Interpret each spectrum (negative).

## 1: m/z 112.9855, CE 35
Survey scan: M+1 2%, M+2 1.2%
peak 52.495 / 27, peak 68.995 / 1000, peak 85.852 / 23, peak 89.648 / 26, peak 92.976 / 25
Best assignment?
Likely Trifluoroacetic acid, O=C(O)C(F)(F)F (C2HF3O2, [M-H]-). Class: Carboxylic acids and derivatives. This scan alone may not settle the call. Estimated probability 0.77. Retention 1.0 min.
Possible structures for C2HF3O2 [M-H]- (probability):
  Trifluoroacetic acid, O=C(O)C(F)(F)F: 77%
  none of these: 23%
Peak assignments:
  68.995 CF3- (loss of CO2)

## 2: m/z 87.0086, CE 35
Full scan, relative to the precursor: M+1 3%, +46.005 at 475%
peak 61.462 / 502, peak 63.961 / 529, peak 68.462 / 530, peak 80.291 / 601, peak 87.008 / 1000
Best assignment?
Ion formula probably C3H3O3-. Another ion of the same compound would help confirm this. Much of the strong signal is not assigned to this ion. Retention 1.0 min.

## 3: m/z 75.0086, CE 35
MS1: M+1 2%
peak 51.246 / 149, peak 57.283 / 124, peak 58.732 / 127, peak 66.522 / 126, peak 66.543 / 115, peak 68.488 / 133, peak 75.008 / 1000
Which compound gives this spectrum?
Composition C2H3O3-; not identified further. This scan alone may not settle the call. Retention 1.0 min.

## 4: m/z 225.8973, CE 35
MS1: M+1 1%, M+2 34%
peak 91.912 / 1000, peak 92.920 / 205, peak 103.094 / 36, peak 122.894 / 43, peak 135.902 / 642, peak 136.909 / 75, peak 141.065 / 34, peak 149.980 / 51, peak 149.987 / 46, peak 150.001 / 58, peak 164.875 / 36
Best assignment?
Reads as inorganic or metal-containing ion. Estimated probability 0.80. Retention 1.0 min.

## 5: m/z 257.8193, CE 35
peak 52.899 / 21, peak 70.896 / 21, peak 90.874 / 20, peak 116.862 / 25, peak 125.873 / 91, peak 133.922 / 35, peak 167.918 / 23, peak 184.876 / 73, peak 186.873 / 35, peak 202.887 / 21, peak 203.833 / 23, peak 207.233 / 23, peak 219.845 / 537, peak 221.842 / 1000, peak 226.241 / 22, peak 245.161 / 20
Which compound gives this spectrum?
Reads as inorganic or metal-containing ion. Estimated probability 0.80. Retention 1.0 min.

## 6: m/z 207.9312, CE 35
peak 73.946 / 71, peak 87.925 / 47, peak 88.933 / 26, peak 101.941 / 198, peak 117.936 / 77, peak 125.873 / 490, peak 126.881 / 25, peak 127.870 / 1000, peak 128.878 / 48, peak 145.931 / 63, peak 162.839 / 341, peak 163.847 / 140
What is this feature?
Reads as inorganic or metal-containing ion. Estimated probability 0.80. The spectrum may be mixed. Retention 1.0 min.

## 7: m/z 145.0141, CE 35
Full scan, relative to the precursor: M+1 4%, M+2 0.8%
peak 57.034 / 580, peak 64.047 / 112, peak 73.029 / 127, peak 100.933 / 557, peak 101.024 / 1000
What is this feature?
Tentatively Alpha-ketoglutaric acid, O=C(O)CCC(=O)C(=O)O (C5H6O5, [M-H]-). Estimated probability 0.51. Retention 1.0 min.
Possible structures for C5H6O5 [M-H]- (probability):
  Alpha-ketoglutaric acid, O=C(O)CCC(=O)C(=O)O: 51%
  2-formyl-2-methylpropanedioic acid, CC(C=O)(C(=O)O)C(=O)O: 3%
  none of these: 46%
Peak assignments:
  57.034 C3H5O- (loss of C2O4)
  73.029 C3H5O2- (loss of C2O3)
  101.024 C4H5O3- (loss of CO2)

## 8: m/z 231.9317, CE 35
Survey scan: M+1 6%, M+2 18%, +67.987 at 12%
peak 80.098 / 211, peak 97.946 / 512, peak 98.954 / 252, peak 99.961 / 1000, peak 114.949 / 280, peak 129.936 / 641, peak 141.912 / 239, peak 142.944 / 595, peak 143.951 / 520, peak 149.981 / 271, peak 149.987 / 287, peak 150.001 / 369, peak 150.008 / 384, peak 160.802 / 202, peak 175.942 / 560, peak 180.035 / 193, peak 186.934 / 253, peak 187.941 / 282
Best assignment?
Reads as inorganic or metal-containing ion. This scan alone may not settle the call. Estimated probability 0.78. Retention 1.0 min.

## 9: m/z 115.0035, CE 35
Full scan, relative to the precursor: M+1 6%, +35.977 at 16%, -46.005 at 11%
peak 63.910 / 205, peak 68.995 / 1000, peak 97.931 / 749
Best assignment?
Composition C4H3O4-; not identified further. This scan alone may not settle the call. Retention 1.0 min.

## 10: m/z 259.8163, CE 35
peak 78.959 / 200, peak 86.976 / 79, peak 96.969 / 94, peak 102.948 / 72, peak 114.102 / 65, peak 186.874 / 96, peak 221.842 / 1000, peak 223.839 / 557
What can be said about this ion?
Reads as inorganic or metal-containing ion. Estimated probability 0.80. Retention 1.0 min.

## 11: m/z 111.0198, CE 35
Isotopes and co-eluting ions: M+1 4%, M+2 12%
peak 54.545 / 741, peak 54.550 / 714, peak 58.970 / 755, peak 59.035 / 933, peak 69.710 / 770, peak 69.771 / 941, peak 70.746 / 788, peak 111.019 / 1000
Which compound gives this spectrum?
Ion formula probably C4H3N2O2-. This scan alone may not settle the call. Much of the strong signal is not assigned to this ion. Retention 1.0 min.

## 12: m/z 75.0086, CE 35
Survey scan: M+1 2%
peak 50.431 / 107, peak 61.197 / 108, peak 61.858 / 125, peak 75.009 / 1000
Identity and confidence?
Composition C2H3O3-; not identified further. This scan alone may not settle the call. Retention 1.0 min.

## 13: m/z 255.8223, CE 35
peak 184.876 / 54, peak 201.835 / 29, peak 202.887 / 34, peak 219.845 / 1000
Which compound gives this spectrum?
Reads as inorganic or metal-containing ion. Estimated probability 0.80. Retention 1.1 min.

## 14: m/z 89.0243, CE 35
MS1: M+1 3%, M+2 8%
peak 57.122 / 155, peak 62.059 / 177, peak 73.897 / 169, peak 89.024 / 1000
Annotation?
Ion formula probably C3H5O3-. This scan alone may not settle the call. Retention 1.1 min.

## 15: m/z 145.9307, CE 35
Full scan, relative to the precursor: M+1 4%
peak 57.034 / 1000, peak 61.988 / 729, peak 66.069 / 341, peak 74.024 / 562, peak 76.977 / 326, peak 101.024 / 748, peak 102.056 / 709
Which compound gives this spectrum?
Reads as inorganic or metal-containing ion. This scan alone may not settle the call. Estimated probability 0.78. Retention 1.1 min.

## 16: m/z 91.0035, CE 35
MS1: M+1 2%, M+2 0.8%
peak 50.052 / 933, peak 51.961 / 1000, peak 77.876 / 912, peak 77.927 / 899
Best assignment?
Reads as inorganic or metal-containing ion. Estimated probability 0.65. Retention 1.1 min.

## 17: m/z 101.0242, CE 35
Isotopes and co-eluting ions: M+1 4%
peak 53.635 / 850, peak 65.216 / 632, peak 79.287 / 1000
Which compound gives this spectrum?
Ion formula probably C4H5O3-. Possibly formed in the source. Much of the strong signal is not assigned to this ion. Retention 1.1 min.

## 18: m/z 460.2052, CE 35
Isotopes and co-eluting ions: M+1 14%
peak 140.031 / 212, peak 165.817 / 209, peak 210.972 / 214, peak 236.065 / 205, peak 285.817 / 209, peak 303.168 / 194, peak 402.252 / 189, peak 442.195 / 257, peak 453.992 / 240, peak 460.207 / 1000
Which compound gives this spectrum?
Ion C18H30N5O9-, likely [M-H]- of C18H31N5O9; structure open. Class: Carboxylic acids and derivatives. This scan alone may not settle the call. Estimated probability 0.93. Retention 1.1 min.
Possible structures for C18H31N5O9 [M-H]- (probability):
  Ala-gamma-Glu-meso-Dap-Ala, CC(N)C(=O)NC(CCC(=O)NC(CCCC(N)C(=O)O)C(=O)NC(C)C(=O)O)C(=O)O: 30%
  none of these: 70%
Peak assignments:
  442.195 C18H28N5O8- (loss of H2O)
  460.207 precursor

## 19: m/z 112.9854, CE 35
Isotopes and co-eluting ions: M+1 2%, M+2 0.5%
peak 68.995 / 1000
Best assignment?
Likely Trifluoroacetic acid, O=C(O)C(F)(F)F (C2HF3O2, [M-H]-). Class: Carboxylic acids and derivatives. This scan alone may not settle the call. Estimated probability 0.77. Retention 1.1 min.
Possible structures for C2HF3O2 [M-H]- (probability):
  Trifluoroacetic acid, O=C(O)C(F)(F)F: 77%
  none of these: 23%
Peak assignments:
  68.995 CF3- (loss of CO2)

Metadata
Sample origin: Vibrio cholerae
Mass spectrometer: Thermo Fusion Orbitrap
Sample metadata: strain: N16961 background; method: rp neg; material: bacterial cells; factor: mutanat; sample source: Bacterial origin
Data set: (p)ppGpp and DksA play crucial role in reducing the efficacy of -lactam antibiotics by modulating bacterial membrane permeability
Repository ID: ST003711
